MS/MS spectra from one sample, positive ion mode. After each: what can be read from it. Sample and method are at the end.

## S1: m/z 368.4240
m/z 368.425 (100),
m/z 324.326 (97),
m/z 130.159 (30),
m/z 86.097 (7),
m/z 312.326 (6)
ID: Ion C25H54N+, likely [M+H]+ of C25H53N; structure open. RT = 0.8 min

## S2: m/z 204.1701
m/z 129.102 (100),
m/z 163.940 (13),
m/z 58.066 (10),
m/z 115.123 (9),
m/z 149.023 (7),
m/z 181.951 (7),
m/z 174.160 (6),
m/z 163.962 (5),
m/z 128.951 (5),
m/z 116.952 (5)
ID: Small ions: 174.160 C8H20N3O+, 129.102 C6H13N2O+, 115.123 C6H15N2+, 58.066 C3H8N+. Tentative formulas, best first: C9H22N3O2+ 0.46. RT = 4.4 min

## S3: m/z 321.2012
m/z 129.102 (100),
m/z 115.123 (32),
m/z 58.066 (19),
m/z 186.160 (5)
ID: Small ions: 129.102 C6H13N2O+, 115.123 C6H15N2+. Tentative formulas, best first: C14H29N2O6+ 0.34. RT = 5.6 min

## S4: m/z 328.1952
m/z 89.060 (100) C4H9O2+,
m/z 133.086 (48) C6H13O3+ loss of C7H17NO5,
m/z 73.029 (43) C3H5O2+,
m/z 136.050 (11),
m/z 177.112 (9) C8H17O4+ loss of C5H13NO4,
m/z 283.175 (7) C12H27O7+ loss of CH3NO,
m/z 59.050 (6) C3H7O+
ID: Likely O=COCCOCCOCCOCCOCCOCCO (C13H26O8, [M+NH4]+). Class: Carboxylic acids and derivatives. RT = 7.6 min.
Chance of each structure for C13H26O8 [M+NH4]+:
O=COCCOCCOCCOCCOCCOCCO: 0.74
none of these: 0.26

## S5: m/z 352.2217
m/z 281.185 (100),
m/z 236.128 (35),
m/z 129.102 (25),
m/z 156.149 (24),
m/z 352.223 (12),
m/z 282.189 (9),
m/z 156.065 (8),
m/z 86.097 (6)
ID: Small ions: 156.149 C8H18N3+, 129.102 C6H13N2O+, 86.097 C5H12N+. RT = 7.9 min

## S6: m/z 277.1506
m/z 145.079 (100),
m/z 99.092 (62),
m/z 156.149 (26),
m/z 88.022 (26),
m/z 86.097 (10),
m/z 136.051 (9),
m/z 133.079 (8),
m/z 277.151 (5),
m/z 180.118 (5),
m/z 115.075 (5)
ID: Small ions: 99.092 C5H11N2+, 86.097 C5H12N+. RT = 8.3 min

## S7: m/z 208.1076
m/z 136.050 (100) C6H6N3O+ loss of C4H8O,
m/z 73.065 (25) C4H9O+ loss of C6H5N3O
ID: Ion C10H14N3O2+, likely [M+H]+ of C10H13N3O2; structure open. RT = 8.8 min

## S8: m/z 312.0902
m/z 194.051 (100) C7H8N5S+ loss of C8H6O,
m/z 193.043 (66) C9H9N2OS+ loss of C6H5N3,
m/z 73.029 (10),
m/z 256.090 (9),
m/z 89.060 (8),
m/z 195.054 (5),
m/z 133.086 (5)
ID: Ion formula probably C15H14N5OS+. RT = 8.8 min

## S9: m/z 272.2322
m/z 156.138 (100) C9H18NO+ loss of C5H12N2O,
m/z 201.196 (56) C11H25N2O+ loss of C3H5NO,
m/z 129.102 (31) C6H13N2O+ loss of C8H17NO,
m/z 174.160 (8) C8H20N3O+ loss of C6H10O,
m/z 157.142 (5)
ID: Ion formula probably C14H30N3O2+. RT = 8.9 min

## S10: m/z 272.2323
m/z 129.102 (100) C6H13N2O+ loss of C8H17NO,
m/z 107.070 (92),
m/z 89.060 (44),
m/z 201.196 (39) C11H25N2O+ loss of C3H5NO,
m/z 156.138 (36) C9H18NO+ loss of C5H12N2O,
m/z 108.074 (17),
m/z 85.102 (17) C6H13+ loss of C8H17N3O2,
m/z 272.233 (13) C14H30N3O2+ precursor,
m/z 144.138 (11) C8H18NO+ loss of C6H12N2O,
m/z 136.050 (9),
m/z 123.081 (9) C8H11O+ loss of C6H19N3O,
m/z 90.063 (7),
m/z 57.071 (6) C4H9+,
m/z 137.054 (5)
ID: Ion formula probably C14H30N3O2+. RT = 12.1 min

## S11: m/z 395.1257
m/z 86.097 (100) C5H12N+,
m/z 323.106 (99) C15H19N2O4S+ loss of C3H4O2,
m/z 84.081 (79) C5H10N+,
m/z 170.096 (54) C12H12N+,
m/z 220.990 (52),
m/z 113.108 (39) C6H13N2+,
m/z 250.016 (33) C11H8NO4S+ loss of C7H15NO2,
m/z 306.079 (32) C15H16NO4S+ loss of C3H7NO2,
m/z 174.091 (22) C11H12NO+,
m/z 242.117 (19) C15H16NO2+ loss of C3H7NO4S,
m/z 158.117 (18) C8H16NO2+,
m/z 171.103 (17) C9H15O3+,
m/z 209.117 (13) C12H17O3+ loss of C6H6N2O3S,
m/z 136.050 (13)
ID: Ion C18H23N2O6S+, likely [M+H]+ of C18H22N2O6S; structure open. Class: Naphthalenes. RT = 12.4 min

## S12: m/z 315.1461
m/z 89.060 (100) C4H9O2+,
m/z 85.102 (53) C6H13+,
m/z 151.096 (32) C6H15O4+ loss of C6H12O3S,
m/z 133.086 (22) C6H13O3+ loss of C6H14O4S,
m/z 69.071 (7) C5H9+,
m/z 57.071 (6) C4H9+,
m/z 129.127 (6) C8H17O+ loss of C4H10O6S,
m/z 235.190 (5) C12H27O4+ loss of SO3
ID: Tentatively 2-[2-(2-hexoxyethoxy)ethoxy]ethyl hydrogen sulfate, CCCCCCOCCOCCOCCOS(=O)(=O)O or a related isomer (C12H26O7S, [M+H]+). Class: Organic sulfuric acids and derivatives. RT = 12.5 min.
Chance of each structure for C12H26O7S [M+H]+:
2-[2-(2-hexoxyethoxy)ethoxy]ethyl hydrogen sulfate, CCCCCCOCCOCCOCCOS(=O)(=O)O: 0.43
none of these: 0.57

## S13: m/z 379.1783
m/z 362.153 (100),
m/z 170.096 (86) C12H12N+,
m/z 234.058 (35) C10H10N4OS+•,
m/z 174.091 (35) C11H12NO+,
m/z 169.088 (21) C12H11N+•,
m/z 186.091 (12) C12H12NO+ loss of C6H15N3O2S,
m/z 168.080 (11),
m/z 172.075 (11) C11H10NO+,
m/z 136.050 (10) C6H6N3O+,
m/z 171.103 (10),
m/z 363.156 (9),
m/z 202.086 (8),
m/z 201.078 (6) C10H9N4O+ loss of C8H18O2S,
m/z 84.081 (5) C5H10N+
ID: Ion C18H27N4O3S+, likely [M+H]+ of C18H26N4O3S; structure open. RT = 12.5 min.
Chance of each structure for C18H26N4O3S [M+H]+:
CN(C)c1cccc2c(S(=O)(=O)NCCCCCNC(N)=O)cccc12 (in silico): 0.21
none of these: 0.79

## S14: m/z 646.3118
m/z 235.190 (100) C12H27O4+,
m/z 151.096 (49) C6H15O4+,
m/z 89.060 (30) C4H9O2+,
m/z 133.086 (19) C6H13O3+,
m/z 85.102 (12) C6H13+,
m/z 173.154 (7) C10H21O2+,
m/z 236.194 (7)
ID: [2M+NH4]+ of C12H26O7S; best candidate, uncertain: 2-[2-(2-hexoxyethoxy)ethoxy]ethyl hydrogen sulfate, CCCCCCOCCOCCOCCOS(=O)(=O)O. Another ion of the same compound would help confirm this. RT = 12.8 min

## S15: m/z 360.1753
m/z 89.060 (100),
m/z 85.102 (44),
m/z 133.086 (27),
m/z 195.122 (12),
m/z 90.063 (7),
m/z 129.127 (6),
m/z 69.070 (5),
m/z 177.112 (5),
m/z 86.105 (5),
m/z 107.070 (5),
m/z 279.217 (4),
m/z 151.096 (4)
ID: [M+H]+ of C14H30O8S; best candidate, uncertain: CCCCCCOCCOCCOCCOCCOS(=O)(=O)O. The selected precursor is its M+1 isotope peak. RT = 13.1 min

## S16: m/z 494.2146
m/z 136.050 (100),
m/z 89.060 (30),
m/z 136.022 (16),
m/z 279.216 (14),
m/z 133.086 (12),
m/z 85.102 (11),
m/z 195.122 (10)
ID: Small ions: 136.050 C6H6N3O+, 133.086 C6H13O3+, 89.060 C4H9O2+, 85.102 C6H13+. RT = 13.2 min

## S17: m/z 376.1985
m/z 89.060 (100) C4H9O2+,
m/z 133.086 (42) C6H13O3+,
m/z 85.102 (39) C6H13+,
m/z 376.197 (34) C14H34NO8S+ precursor,
m/z 279.216 (32) C14H31O5+ loss of H3NO3S,
m/z 195.122 (29) C8H19O5+ loss of C6H15NO3S,
m/z 173.154 (11) C10H21O2+,
m/z 177.112 (10) C8H17O4+ loss of C6H17NO4S,
m/z 318.156 (10),
m/z 129.127 (9) C8H17O+,
m/z 172.115 (7) C9H18NS+,
m/z 151.096 (6) C6H15O4+,
m/z 107.070 (5) C4H11O3+,
m/z 206.102 (5) C8H16NO5+ loss of C6H18O3S
ID: Tentatively CCCCCCOCCOCCOCCOCCOS(=O)(=O)O or a related isomer (C14H30O8S, [M+NH4]+). Class: Organic sulfuric acids and derivatives. RT = 13.5 min.
Chance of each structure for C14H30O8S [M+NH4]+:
CCCCCCOCCOCCOCCOCCOS(=O)(=O)O: 0.44
none of these: 0.56

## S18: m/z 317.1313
m/z 317.132 (100) C17H21N2O2S+ precursor,
m/z 83.073 (66),
m/z 206.103 (49),
m/z 174.091 (48) C11H12NO+ loss of C6H9NOS,
m/z 166.986 (31),
m/z 186.091 (30) C12H12NO+ loss of C5H9NOS,
m/z 171.104 (26) C12H13N+•,
m/z 220.079 (25) C12H14NOS+ loss of C5H7NO,
m/z 170.096 (25) C12H12N+ loss of C5H9NO2S,
m/z 113.060 (24) C6H9O2+,
m/z 98.060 (22) C5H8NO+,
m/z 203.094 (22) C12H13NO2+•,
m/z 172.115 (22),
m/z 237.138 (18) C16H17N2+ loss of CH4O2S
ID: Ion formula probably C17H21N2O2S+. Another ion of the same compound would help confirm this. RT = 14.7 min

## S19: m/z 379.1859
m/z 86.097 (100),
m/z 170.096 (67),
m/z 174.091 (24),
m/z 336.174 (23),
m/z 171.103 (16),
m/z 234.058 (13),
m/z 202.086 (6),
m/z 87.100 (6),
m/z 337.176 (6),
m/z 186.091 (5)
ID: Ion formula probably C19H28N3O3S+. The selected precursor is its M+1 isotope peak. RT = 14.9 min

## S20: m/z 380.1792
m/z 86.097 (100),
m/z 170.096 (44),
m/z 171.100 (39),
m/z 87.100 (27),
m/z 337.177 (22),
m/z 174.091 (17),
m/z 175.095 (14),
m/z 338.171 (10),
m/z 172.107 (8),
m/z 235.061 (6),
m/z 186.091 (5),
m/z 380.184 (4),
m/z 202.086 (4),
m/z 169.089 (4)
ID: Small ions: 170.096 C12H12N+, 86.097 C5H12N+. RT = 15.0 min

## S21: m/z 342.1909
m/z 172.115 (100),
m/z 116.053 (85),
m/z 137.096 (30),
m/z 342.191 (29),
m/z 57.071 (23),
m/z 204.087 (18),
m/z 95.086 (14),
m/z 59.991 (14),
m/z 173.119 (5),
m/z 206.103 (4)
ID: Small ions: 137.096 C9H13O+, 95.086 C7H11+, 57.071 C4H9+. RT = 16.5 min

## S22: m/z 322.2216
m/z 88.040 (100) C3H6NO2+,
m/z 89.060 (83) C4H9O2+,
m/z 85.102 (38) C6H13+,
m/z 133.086 (23) C6H13O3+ loss of C9H19NO3,
m/z 195.123 (8) C8H19O5+ loss of C7H13NO,
m/z 129.127 (5) C8H17O+ loss of C7H15NO5,
m/z 69.070 (4) C5H9+
ID: Ion C15H32NO6+, likely [M+H]+ of C15H31NO6; structure open. Class: Carboxylic acids and derivatives. RT = 17.6 min.
Chance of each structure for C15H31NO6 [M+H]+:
CCCCCCOCCOCCOCCOCCOC(N)=O (in silico): 0.20
none of these: 0.80

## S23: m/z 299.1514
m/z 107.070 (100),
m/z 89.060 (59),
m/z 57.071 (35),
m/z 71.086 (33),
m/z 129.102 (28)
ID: Small ions: 129.102 C6H13N2O+, 107.070 C4H11O3+, 89.060 C4H9O2+, 71.086 C5H11+, 57.071 C4H9+. Tentative formulas, best first: C12H27O6S+ 0.20. RT = 17.6 min

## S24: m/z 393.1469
m/z 323.105 (100),
m/z 84.081 (60) C5H10N+,
m/z 86.097 (42) C5H12N+,
m/z 220.990 (36),
m/z 306.079 (26),
m/z 250.017 (21) C11H8NO4S+ loss of C8H17NO,
m/z 242.117 (14) C15H16NO2+ loss of C4H9NO3S,
m/z 156.138 (9) C9H18NO+,
m/z 71.050 (8) C4H7O+,
m/z 324.109 (7),
m/z 260.127 (5),
m/z 69.070 (4) C5H9+,
m/z 259.144 (4) C15H19N2O2+ loss of C4H6O3S,
m/z 170.096 (4) C12H12N+
ID: Ion C19H25N2O5S+, likely [M+H]+ of C19H24N2O5S; structure open. RT = 17.9 min

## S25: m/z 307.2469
m/z 89.060 (100) C4H9O2+,
m/z 71.086 (45) C5H11+,
m/z 57.071 (30) C4H9+,
m/z 133.086 (21) C6H13O3+ loss of C10H22O2,
m/z 69.071 (5) C5H9+
ID: Likely CCCCCCCCOCCOCCOCCOCCO (C16H34O5, [M+H]+). Class: Organooxygen compounds. RT = 19.1 min.
Chance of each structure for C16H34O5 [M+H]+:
CCCCCCCCOCCOCCOCCOCCO: 0.82
none of these: 0.18

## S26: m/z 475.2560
m/z 89.060 (100) C4H9O2+,
m/z 71.086 (43) C5H11+,
m/z 133.086 (32) C6H13O3+,
m/z 57.071 (24) C4H9+,
m/z 170.096 (17),
m/z 121.065 (13) C8H9O+,
m/z 111.081 (12) C7H11O+,
m/z 174.091 (8),
m/z 73.065 (6) C4H9O+,
m/z 171.103 (5),
m/z 336.173 (5),
m/z 177.112 (4) C8H17O4+,
m/z 234.057 (4)
ID: Ion formula probably C20H43O10S+. Another ion of the same compound would help confirm this. RT = 19.5 min

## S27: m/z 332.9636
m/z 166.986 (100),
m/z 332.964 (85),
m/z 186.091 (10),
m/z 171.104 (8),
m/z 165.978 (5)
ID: Possibly a dimer of the ion at 166.986. Tentative formulas, best first: C10H6FN2O6S2+ 0.59. The first would be C10H5FN2O6S2 as [M+H]+. RT = 19.7 min

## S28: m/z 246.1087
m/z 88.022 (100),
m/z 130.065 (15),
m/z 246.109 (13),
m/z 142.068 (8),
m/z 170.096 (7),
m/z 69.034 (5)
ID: Small ions: 69.034 C4H5O+. Tentative formulas, best first: C10H20N3S2+ 0.21. RT = 20.6 min

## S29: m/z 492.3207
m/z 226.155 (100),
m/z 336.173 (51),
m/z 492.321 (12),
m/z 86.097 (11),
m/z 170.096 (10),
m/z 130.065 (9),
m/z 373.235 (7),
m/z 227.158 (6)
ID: Small ions: 130.065 C9H8N+, 86.097 C5H12N+. RT = 20.6 min

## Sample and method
Source given for the study: environmental samples
Method: carboxylic derivatization
Dataset: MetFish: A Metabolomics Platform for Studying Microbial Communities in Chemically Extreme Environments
